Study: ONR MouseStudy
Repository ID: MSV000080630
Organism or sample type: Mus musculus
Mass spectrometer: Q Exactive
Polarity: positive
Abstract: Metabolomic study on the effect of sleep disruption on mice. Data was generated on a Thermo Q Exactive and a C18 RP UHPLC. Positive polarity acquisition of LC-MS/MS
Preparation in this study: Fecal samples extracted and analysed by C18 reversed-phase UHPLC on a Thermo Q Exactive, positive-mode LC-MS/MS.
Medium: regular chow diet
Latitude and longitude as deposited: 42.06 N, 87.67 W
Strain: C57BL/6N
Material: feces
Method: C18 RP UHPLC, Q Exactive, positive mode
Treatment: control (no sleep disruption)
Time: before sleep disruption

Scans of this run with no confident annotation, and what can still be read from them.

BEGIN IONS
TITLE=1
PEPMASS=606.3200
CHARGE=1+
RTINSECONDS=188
72.0812 95 C4H10N+
86.0965 98 C5H12N+
107.0492 121 C7H7O+
206.1177 999 C12H16NO2+
207.1211 116
222.1128 104 C12H16NO3+
277.1906 410 C16H25N2O2+
424.2591 125 C25H34N3O3+
440.2543 267 C25H34N3O4+
458.2639 103 C25H36N3O5+
END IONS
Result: Tentative composition C34H44N3O7+.
Ranked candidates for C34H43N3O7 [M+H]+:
  6% O=C(CCc1ccc(O)cc1)NCCCCN(CCCNC(=O)CCc1ccc(O)cc1)C(=O)CCc1ccc(O)c(O)c1 (in silico)
  4% O=C(CCc1ccc(O)c(O)c1)NCCCCN(CCCNC(=O)CCc1ccc(O)cc1)C(=O)CCc1ccc(O)cc1 (in silico)
  90% something else

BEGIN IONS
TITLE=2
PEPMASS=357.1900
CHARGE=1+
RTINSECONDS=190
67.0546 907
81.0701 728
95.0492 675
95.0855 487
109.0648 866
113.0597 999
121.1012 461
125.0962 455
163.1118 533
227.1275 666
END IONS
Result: Low-mass fragments fit 95.0855 C7H11+, 81.0701 C6H9+, 67.0546 C5H7+. No confident formula. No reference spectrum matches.

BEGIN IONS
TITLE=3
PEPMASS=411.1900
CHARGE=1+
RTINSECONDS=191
95.0855 61 C7H11+
145.0284 210 C9H5O2+
147.0440 361 C9H7O2+ coumaroyl acylium
177.0546 999 C10H9O3+ feruloyl acylium
178.0580 111
189.1121 69 C9H17O4+
235.1441 259 C13H19N2O2+ (*NCCCCNC(=O)C=Cc1ccc(O)cc1)
265.1544 198 C14H21N2O3+
277.2157 122
279.2314 102
END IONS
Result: [M+H]+ of C23H26N2O5, probably COc1cc(C=CC(=O)NCCCCNC(=O)C=Cc2ccc(O)cc2)ccc1O. Likely class: Cinnamic acids and derivatives.
Ranked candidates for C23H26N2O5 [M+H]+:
  71% COc1cc(C=CC(=O)NCCCCNC(=O)C=Cc2ccc(O)cc2)ccc1O
  4% Coumaroyl feruloylputrescine, COc1cc(C=CC(=O)N(CCCCN)C(=O)C=Cc2ccc(O)cc2)ccc1O
  25% something else

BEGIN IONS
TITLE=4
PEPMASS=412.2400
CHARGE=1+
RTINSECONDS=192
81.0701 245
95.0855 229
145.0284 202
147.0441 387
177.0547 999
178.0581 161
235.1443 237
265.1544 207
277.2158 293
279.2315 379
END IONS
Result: Low-mass fragments fit 95.0855 C7H11+, 81.0701 C6H9+. No confident formula. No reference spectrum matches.

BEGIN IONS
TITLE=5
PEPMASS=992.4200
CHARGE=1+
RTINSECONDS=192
70.0655 999 C4H8N+
72.0811 126 C4H10N+
86.0965 363 C5H12N+
110.0712 149 C5H8N3+
126.0551 116 C6H8NO2+
136.0759 828 C8H10NO+
159.0918 242 C10H11N2+
188.0707 126
337.2538 124
462.2672 109
END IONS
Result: Tentative composition C46H62N11O12S+. A better scan would help confirm this.

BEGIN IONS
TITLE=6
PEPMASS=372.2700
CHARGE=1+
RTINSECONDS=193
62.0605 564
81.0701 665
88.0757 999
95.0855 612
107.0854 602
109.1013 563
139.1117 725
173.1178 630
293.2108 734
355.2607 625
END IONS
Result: Low-mass fragments fit 109.1013 C8H13+, 107.0854 C8H11+, 95.0855 C7H11+, 88.0757 C4H10NO+, 81.0701 C6H9+, 62.0605 C2H8NO+. No confident formula. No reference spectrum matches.

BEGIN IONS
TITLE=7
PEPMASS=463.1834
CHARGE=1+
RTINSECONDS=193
86.0965 23 C5H12N+
104.0706 107 C4H10NO2+
116.0706 36 C5H10NO2+
120.0808 48 C8H10N+
126.0219 65
136.0619 22
150.0584 33
193.0858 29 C11H13O3+
337.2524 34
463.1837 999 precursor
END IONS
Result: Tentative composition C24H28N2NaO6+. Another ion of the same compound would help confirm this.

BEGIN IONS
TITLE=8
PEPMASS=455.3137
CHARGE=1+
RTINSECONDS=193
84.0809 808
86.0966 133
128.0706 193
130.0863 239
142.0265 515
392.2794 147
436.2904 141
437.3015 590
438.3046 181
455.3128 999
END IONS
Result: Losses from the precursor: H2O to 437.3015. Low-mass fragments fit 86.0966 C5H12N+, 84.0809 C5H10N+. Commonly read as 86.0966 (leucine or isoleucine immonium), 84.0809 (lysine or pipecolate immonium), though other structures fit. No confident formula. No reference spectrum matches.
